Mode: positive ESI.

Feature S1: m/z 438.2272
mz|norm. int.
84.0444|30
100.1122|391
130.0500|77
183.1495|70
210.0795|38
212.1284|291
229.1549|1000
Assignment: Fragments with one fitting formula: 130.0500 C5H8NO3+, 100.1122 C6H14N+. Ranked ion formulas (unconfirmed): C18H36N3O7S+ 0.18. RT 6.7 min. Energy setting: 30.

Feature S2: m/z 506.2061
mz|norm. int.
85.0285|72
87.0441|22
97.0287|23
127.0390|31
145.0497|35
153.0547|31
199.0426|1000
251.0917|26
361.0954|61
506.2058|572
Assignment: Ranked ion formulas (unconfirmed): C22H36NO10S+ 0.62. If C22H36NO10S+: peaks explained: 361.0954 C15H21O8S+, 199.0426 C9H11O3S+, 85.0285 C4H5O2+. RT 6.8 min. Energy setting: 30.

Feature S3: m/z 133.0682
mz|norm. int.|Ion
69.0700|1000|C5H9+ loss of CH4OS
133.0681|412|C6H13OS+ (precursor)
Assignment: C6H13OS+; most likely C6H12OS as [M+H]+. No structure assigned. A better scan would help confirm this. Estimated probability 0.84. RT 7.0 min. Energy setting: 30.

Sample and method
Source: Arabidopsis thaliana
Acquired on: Thermo Q Exactive HF hybrid Orbitrap
Sample: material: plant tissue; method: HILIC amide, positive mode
Study: Arabidopsis Nit1 knockout metabolomics
